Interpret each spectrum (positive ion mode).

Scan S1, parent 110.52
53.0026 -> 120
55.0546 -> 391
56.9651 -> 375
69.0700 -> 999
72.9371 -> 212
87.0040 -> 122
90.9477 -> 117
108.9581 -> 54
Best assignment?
No formula scored well. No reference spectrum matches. RT 25.9 min.

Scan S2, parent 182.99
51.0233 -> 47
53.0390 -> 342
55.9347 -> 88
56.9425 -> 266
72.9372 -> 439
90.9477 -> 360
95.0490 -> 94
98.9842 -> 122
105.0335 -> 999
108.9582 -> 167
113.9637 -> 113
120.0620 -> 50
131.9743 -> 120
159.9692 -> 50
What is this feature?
Reads as inorganic or metal-containing ion. (p = 0.80). RT 25.6 min.

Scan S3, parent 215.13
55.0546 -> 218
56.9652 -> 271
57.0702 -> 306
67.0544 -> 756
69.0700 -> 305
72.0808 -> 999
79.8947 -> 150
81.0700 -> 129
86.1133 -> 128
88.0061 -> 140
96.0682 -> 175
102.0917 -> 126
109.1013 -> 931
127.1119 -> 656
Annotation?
Low-mass fragments fit 109.1013 C8H13+, 81.0700 C6H9+, 72.0808 C4H10N+, 69.0700 C5H9+, 67.0544 C5H7+, 57.0702 C4H9+, 55.0546 C4H7+. No formula scored well. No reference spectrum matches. RT 25.6 min.

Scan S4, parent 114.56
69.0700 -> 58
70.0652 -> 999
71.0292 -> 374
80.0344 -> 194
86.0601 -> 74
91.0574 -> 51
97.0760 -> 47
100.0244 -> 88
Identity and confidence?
No formula scored well. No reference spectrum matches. RT 25.9 min.

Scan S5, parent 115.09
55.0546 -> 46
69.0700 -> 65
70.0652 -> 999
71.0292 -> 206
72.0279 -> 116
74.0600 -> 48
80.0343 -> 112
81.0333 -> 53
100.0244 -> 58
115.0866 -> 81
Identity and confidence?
No formula scored well. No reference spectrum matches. RT 25.8 min.

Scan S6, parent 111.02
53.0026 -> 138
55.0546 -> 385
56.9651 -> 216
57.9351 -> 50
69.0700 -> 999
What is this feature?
No formula scored well. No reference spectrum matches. RT 25.7 min.

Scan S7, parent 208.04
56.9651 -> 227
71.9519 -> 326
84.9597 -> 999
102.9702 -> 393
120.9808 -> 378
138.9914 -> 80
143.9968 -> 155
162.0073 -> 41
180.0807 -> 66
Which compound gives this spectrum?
Reads as inorganic or metal-containing ion. (p = 0.80). RT 25.9 min.

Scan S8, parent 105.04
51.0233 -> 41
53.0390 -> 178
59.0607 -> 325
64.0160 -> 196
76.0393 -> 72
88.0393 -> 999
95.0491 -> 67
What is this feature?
No formula scored well. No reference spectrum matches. RT 25.7 min.

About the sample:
Acquired on: Q Exactive
Run type: standard
Material: metabolite standard mixture 2 (amino acids, organic acids, sugars, lactones, carnitine, choline)
Method: MS/MS fragmentation, positive mode
Study: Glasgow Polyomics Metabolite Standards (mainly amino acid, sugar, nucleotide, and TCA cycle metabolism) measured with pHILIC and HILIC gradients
